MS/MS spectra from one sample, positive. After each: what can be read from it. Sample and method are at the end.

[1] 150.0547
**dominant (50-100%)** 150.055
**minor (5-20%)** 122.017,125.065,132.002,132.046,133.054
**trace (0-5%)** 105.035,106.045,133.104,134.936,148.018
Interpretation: Ion formula probably C8H8NO2+. This scan alone may not settle the call. tR 4.3 min.

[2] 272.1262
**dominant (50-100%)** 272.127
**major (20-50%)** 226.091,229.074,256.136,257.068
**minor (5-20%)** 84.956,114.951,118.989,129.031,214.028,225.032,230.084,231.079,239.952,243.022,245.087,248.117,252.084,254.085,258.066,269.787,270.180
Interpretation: The ion is C14H19NNaO3+. This ion alone may not settle the call. tR 4.5 min.

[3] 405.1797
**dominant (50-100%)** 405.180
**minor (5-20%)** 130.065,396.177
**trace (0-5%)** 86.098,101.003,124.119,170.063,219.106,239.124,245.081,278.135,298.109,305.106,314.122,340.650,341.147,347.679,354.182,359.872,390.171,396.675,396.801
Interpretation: Ion formula probably C22H26N2NaO4+. tR 4.5 min.

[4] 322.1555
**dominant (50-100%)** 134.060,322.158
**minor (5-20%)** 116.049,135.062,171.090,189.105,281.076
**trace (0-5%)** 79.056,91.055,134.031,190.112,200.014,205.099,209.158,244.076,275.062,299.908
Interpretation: Fragments with one fitting formula: 116.049 C8H6N+. Tentative formulas, best first: C19H20N3O2+, score 0.27. tR 4.7 min.

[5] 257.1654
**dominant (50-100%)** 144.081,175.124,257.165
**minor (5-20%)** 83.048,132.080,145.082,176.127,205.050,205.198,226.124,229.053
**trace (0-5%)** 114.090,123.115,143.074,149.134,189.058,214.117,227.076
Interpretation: Fragments with one fitting formula: 144.081 C10H10N+, 132.080 C9H10N+. Tentative formulas, best first: C16H21N2O+, score 0.46. tR 4.7 min.

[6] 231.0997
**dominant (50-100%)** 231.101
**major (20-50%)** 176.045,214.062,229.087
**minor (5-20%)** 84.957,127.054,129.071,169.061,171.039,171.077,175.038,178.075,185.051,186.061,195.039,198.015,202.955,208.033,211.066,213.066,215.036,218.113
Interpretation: The ion is C12H16NaO3+. This ion alone may not settle the call. tR 5.2 min.

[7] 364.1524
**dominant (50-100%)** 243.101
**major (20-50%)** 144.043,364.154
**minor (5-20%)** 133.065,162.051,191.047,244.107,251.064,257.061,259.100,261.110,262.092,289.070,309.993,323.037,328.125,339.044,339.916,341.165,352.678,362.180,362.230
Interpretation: Ion formula probably C20H23NNaO4+. tR 5.6 min.

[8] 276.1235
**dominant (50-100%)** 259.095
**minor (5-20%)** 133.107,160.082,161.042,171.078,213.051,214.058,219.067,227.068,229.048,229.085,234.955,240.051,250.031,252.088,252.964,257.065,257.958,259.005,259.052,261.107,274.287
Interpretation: Ion formula probably C15H18NO4+. tR 5.8 min.

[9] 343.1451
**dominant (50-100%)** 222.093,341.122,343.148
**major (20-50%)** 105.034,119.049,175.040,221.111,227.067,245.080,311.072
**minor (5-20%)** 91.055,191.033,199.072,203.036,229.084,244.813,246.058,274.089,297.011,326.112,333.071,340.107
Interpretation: Fragments with one fitting formula: 91.055 C7H7+. tR 5.9 min.

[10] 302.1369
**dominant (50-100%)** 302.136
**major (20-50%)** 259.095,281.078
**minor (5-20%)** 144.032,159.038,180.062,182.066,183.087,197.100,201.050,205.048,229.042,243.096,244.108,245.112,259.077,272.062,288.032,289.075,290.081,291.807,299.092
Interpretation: The ion is C15H21NNaO4+. This ion alone may not settle the call. tR 6.2 min.

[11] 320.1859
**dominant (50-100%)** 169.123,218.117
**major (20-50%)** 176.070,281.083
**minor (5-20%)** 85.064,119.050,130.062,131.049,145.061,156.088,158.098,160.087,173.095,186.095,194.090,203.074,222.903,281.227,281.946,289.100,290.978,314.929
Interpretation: C18H26NO4+; most likely C18H25NO4 as [M+H]+. No structure assigned. Estimated probability 0.82. tR 6.5 min.
Fragment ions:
- m/z 218.117 C13H16NO2+
- m/z 169.123 C10H17O2+
- m/z 131.049 C9H7O+
- m/z 119.050 C8H7O+
- m/z 85.064 C5H9O+
Structure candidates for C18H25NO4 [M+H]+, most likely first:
- Coronatine, CCC1C=C(C(=O)NC2(C(=O)O)CC2CC)C2CCC(=O)C2C1, p=0.15
- something else, p=0.85

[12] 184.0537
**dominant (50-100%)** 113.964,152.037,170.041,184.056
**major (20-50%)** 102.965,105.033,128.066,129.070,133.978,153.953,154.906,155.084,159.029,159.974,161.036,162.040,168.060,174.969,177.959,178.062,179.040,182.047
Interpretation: No confident match or formula. tR 6.5 min.

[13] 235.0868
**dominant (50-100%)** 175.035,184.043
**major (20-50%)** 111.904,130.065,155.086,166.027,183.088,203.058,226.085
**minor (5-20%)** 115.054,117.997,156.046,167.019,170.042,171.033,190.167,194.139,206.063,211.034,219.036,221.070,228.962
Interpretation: No confident match or formula. tR 7.1 min.

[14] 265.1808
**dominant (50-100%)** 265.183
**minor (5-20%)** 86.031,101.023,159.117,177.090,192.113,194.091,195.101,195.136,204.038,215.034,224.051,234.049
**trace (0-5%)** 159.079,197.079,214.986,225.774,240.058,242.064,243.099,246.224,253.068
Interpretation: Fragments with one fitting formula: 159.117 C12H15+, 101.023 C4H5O3+. tR 7.1 min.

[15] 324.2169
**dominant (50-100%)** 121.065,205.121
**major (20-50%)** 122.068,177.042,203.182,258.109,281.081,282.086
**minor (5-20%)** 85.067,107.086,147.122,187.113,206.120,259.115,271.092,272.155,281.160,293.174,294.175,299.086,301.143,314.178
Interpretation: Ion formula probably C18H30NO4+. Some main peaks are unassigned, so the spectrum may be mixed. tR 7.3 min.

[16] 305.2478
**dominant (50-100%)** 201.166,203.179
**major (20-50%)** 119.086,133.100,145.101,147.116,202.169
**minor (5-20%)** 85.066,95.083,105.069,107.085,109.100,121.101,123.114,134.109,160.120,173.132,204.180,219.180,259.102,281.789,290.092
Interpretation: Ion formula probably C20H33O2+. This scan alone may not settle the call. tR 7.9 min.

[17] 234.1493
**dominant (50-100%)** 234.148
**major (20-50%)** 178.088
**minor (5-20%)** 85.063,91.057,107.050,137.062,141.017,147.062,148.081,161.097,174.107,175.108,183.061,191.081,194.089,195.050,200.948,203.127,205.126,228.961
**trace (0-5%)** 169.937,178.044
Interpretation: Ion formula probably C14H20NO2+. tR 8.2 min.

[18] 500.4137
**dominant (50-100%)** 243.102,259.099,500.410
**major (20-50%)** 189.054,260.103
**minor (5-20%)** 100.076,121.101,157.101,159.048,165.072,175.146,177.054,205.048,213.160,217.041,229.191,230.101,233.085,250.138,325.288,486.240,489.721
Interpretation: Fragments with one fitting formula: 157.101 C12H13+, 121.101 C9H13+, 100.076 C5H10NO+. Tentative formulas, best first: C29H58NO3S+, score 0.34. tR 8.6 min.

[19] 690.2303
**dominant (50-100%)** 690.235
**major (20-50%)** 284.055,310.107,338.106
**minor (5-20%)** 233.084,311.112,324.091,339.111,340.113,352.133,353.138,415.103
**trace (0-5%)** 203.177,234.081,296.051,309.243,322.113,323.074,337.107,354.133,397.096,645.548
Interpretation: Tentative formulas, best first: C35H36N3O12+, score 0.10. tR 9.3 min.

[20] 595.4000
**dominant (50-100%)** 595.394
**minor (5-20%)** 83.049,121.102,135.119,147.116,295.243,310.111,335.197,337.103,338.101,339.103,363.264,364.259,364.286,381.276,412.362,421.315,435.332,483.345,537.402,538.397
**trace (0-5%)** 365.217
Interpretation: Fragments with one fitting formula: 83.049 C5H7O+. tR 9.4 min.

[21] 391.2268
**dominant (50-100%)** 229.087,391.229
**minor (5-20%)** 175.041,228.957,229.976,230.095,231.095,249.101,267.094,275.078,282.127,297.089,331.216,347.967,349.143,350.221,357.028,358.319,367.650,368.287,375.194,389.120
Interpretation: Ion formula probably C26H31O3+. Estimated probability 0.58. tR 10.0 min.
Fragment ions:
- m/z 391.229 C26H31O3+ (precursor)
- m/z 229.087 C14H13O3+

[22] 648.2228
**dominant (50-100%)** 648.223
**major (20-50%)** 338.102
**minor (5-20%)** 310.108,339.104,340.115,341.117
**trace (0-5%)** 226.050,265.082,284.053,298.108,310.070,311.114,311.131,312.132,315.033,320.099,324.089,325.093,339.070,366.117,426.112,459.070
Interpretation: Tentative formulas, best first: C30H38N3O11S+, score 0.13. tR 10.5 min.

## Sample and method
Organism or sample type: Citrus sinensis
Acquired on: maXis 4G
Preparation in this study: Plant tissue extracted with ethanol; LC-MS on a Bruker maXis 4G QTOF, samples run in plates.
Genotype: rootstock: Sour Orange
Strain: Parson Brown
Hlb disease rating: 2
Health: Survivor
Material: Roots
Title: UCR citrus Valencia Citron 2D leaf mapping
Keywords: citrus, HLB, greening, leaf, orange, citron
